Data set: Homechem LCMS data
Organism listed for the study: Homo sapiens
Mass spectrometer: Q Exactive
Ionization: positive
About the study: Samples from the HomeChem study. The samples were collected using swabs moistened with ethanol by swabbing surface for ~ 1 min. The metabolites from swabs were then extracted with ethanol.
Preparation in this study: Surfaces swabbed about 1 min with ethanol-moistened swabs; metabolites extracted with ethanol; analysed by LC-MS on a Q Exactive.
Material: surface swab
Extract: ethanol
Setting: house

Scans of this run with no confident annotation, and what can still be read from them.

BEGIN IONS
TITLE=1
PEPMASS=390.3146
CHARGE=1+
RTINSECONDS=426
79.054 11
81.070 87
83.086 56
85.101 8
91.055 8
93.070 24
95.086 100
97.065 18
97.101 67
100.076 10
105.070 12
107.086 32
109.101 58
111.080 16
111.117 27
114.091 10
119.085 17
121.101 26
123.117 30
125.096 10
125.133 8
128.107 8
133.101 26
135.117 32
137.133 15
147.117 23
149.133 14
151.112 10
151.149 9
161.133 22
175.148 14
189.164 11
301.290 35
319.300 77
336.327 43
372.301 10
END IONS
Small ions: 161.133 C12H17+, 151.149 C11H19+, 151.112 C10H15O+, 149.133 C11H17+, 147.117 C11H15+, 137.133 C10H17+, 135.117 C10H15+, 133.101 C10H13+, 128.107 C7H14NO+, 125.133 C9H17+, 123.117 C9H15+, 119.085 C9H11+, 114.091 C6H12NO+, 111.117 C8H15+, 111.080 C7H11O+, 109.101 C8H13+, 107.086 C8H11+, 105.070 C8H9+, 100.076 C5H10NO+, 97.101 C7H13+, 97.065 C6H9O+, 95.086 C7H11+, 93.070 C7H9+, 91.055 C7H7+, 85.101 C6H13+, 83.086 C6H11+, 81.070 C6H9+, 79.054 C6H7+. Candidate ion formulas, none certain: C21H45NO3P+ (score 0.09, explains 95%).

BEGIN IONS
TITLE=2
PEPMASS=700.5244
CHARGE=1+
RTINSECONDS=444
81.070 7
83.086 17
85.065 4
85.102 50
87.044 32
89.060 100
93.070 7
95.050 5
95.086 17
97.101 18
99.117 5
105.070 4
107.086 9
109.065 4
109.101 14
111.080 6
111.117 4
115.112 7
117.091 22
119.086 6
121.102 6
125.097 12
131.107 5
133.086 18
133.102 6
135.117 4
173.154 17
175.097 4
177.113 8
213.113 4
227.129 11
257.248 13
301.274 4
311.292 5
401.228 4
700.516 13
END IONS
Likely formula C35H70O12 ([M+NH4]+, ion C35H74NO12+). This scan alone may not settle the call. (p = 0.75).
Peak assignments: m/z 700.516 precursor; m/z 301.274 C18H37O3+; m/z 257.248 C16H33O2+; m/z 227.129 C12H19O4+; m/z 213.113 C11H17O4+; m/z 177.113 C8H17O4+; m/z 175.097 C8H15O4+; m/z 173.154 C10H21O2+; m/z 133.102 C10H13+; m/z 133.086 C6H13O3+; m/z 131.107 C7H15O2+; m/z 119.086 C9H11+; m/z 117.091 C6H13O2+; m/z 115.112 C7H15O+; m/z 111.117 C8H15+; m/z 111.080 C7H11O+; m/z 109.101 C8H13+; m/z 109.065 C7H9O+; m/z 107.086 C8H11+; m/z 105.070 C8H9+; m/z 99.117 C7H15+; m/z 97.101 C7H13+; m/z 95.086 C7H11+; m/z 95.050 C6H7O+; m/z 93.070 C7H9+; m/z 89.060 C4H9O2+; m/z 87.044 C4H7O2+; m/z 85.102 C6H13+; m/z 85.065 C5H9O+; m/z 83.086 C6H11+; m/z 81.070 C6H9+

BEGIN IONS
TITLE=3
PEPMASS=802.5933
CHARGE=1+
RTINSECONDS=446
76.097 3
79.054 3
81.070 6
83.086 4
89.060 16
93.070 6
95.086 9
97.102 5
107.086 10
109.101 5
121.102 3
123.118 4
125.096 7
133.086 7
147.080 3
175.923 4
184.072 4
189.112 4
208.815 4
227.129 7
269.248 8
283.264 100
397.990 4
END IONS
Tentatively CCCCCCCCCCCCCCCC(=O)OCCOCCOCCOCCOCCOCCOCCOCCOCCOCCOCCOCCO or a related isomer (C40H80O14, [M+NH4]+). This scan alone may not settle the call. (p = 0.53).
Peak assignments: m/z 283.264 C18H35O2+; m/z 269.248 C17H33O2+; m/z 133.086 C6H13O3+; m/z 109.101 C8H13+; m/z 107.086 C8H11+; m/z 97.102 C7H13+; m/z 95.086 C7H11+; m/z 93.070 C7H9+; m/z 89.060 C4H9O2+; m/z 83.086 C6H11+; m/z 81.070 C6H9+
Candidates for C40H80O14 [M+NH4]+, with the chance of each: CCCCCCCCCCCCCCCC(=O)OCCOCCOCCOCCOCCOCCOCCOCCOCCOCCOCCOCCO (53%); other (47%)

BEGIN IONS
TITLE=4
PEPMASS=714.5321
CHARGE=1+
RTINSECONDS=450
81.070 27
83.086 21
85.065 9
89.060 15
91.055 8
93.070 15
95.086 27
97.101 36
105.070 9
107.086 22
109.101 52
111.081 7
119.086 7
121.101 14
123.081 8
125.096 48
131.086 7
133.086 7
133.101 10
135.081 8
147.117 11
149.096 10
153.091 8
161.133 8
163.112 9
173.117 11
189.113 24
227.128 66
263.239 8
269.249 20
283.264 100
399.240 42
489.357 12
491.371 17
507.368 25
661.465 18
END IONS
Candidate ion formulas, none certain: C43H72NO7+ (score 0.77, explains 88%). If right, neutral C43H71NO7, [M+H]+. Under C43H72NO7+: assigned ions: 507.368 C30H51O6+, 489.357 C30H49O5+, 399.240 C21H35O7+, 283.264 C18H35O2+, 227.128 C12H19O4+, 189.113 C9H17O4+, 173.117 C9H17O3+, 163.112 C11H15O+, 161.133 C12H17+, 153.091 C9H13O2+, 149.096 C10H13O+, 147.117 C11H15+, 133.101 C10H13+, 131.086 C10H11+, 119.086 C9H11+, 111.081 C7H11O+, 109.101 C8H13+, 107.086 C8H11+, 105.070 C8H9+, 97.101 C7H13+, 95.086 C7H11+, 93.070 C7H9+, 91.055 C7H7+, 85.065 C5H9O+, 83.086 C6H11+, 81.070 C6H9+.

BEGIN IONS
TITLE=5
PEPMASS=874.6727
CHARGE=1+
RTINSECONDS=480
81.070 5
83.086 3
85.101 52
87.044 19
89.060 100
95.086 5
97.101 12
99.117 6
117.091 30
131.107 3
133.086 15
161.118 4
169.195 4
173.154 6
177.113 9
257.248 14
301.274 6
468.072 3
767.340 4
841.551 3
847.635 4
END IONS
Small ions: 173.154 C10H21O2+, 117.091 C6H13O2+, 99.117 C7H15+, 97.101 C7H13+, 89.060 C4H9O2+, 87.044 C4H7O2+, 85.101 C6H13+. Possible markers: 89.060 (polyethylene glycol unit).

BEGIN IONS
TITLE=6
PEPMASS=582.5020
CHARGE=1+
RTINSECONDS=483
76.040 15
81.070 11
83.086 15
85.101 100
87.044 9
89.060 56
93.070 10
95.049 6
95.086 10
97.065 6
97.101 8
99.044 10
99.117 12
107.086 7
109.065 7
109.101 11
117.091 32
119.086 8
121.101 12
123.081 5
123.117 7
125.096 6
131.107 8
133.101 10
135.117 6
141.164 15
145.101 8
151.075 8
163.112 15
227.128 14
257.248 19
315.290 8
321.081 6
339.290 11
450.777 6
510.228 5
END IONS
Small ions: 163.112 C11H15O+, 145.101 C11H13+, 141.164 C10H21+, 135.117 C10H15+, 133.101 C10H13+, 123.117 C9H15+, 119.086 C9H11+, 117.091 C6H13O2+, 109.101 C8H13+, 109.065 C7H9O+, 107.086 C8H11+, 99.117 C7H15+, 99.044 C5H7O2+, 97.101 C7H13+, 97.065 C6H9O+, 95.086 C7H11+, 95.049 C6H7O+, 93.070 C7H9+, 89.060 C4H9O2+, 87.044 C4H7O2+, 85.101 C6H13+, 83.086 C6H11+, 81.070 C6H9+, 76.040 C2H6NO2+. Possible markers: 89.060 (polyethylene glycol unit). Candidate ion formulas, none certain: C35H69NO3P+ (score 0.40, explains 95%).

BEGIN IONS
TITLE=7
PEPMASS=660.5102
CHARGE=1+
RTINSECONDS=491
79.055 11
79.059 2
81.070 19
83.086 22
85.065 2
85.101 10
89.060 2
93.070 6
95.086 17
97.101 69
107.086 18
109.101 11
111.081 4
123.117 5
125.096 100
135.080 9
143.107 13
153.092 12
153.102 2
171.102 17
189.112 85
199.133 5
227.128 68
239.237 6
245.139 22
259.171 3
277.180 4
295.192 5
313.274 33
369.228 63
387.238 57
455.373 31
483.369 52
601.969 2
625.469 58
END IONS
Small ions: 171.102 C9H15O3+, 153.092 C9H13O2+, 143.107 C8H15O2+, 123.117 C9H15+, 109.101 C8H13+, 107.086 C8H11+, 97.101 C7H13+, 95.086 C7H11+, 93.070 C7H9+, 85.101 C6H13+, 83.086 C6H11+, 81.070 C6H9+, 79.055 C6H7+.

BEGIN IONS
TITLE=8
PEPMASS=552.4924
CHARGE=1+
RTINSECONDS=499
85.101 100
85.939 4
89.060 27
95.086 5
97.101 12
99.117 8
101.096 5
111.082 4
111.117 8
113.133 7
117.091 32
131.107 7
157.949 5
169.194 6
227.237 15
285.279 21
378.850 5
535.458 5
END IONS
Small ions: 131.107 C7H15O2+, 117.091 C6H13O2+, 113.133 C8H17+, 111.117 C8H15+, 99.117 C7H15+, 97.101 C7H13+, 95.086 C7H11+, 89.060 C4H9O2+, 85.101 C6H13+. Possible markers: 89.060 (polyethylene glycol unit).

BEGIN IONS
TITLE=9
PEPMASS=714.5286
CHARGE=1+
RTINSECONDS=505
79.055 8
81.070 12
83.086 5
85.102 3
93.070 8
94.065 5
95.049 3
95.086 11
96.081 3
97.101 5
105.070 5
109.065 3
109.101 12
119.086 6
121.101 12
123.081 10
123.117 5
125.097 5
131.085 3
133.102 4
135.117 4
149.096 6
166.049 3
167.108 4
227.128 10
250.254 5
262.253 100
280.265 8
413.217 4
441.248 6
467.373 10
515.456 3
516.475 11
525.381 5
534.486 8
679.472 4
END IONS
Small ions: 149.096 C10H13O+, 123.117 C9H15+, 119.086 C9H11+, 109.101 C8H13+, 105.070 C8H9+, 97.101 C7H13+, 95.086 C7H11+, 93.070 C7H9+, 83.086 C6H11+, 81.070 C6H9+, 79.055 C6H7+.

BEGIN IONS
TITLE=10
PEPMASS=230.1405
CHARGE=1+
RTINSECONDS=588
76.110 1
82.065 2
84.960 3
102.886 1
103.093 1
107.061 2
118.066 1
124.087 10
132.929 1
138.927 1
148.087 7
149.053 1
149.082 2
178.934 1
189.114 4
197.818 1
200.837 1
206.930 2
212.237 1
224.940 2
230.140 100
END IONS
Ion formula C12H16N5+; adduct and structure open. This scan alone may not settle the call. (p = 0.97).
Peak assignments: m/z 230.140 precursor; m/z 189.114 C10H13N4+ loss of C2H3N; m/z 149.082 C7H9N4+ loss of C5H7N; m/z 148.087 C8H10N3+ loss of C4H6N2; m/z 124.087 C6H10N3+; m/z 118.066 C8H8N+; m/z 107.061 C6H7N2+; m/z 82.065 C5H8N+
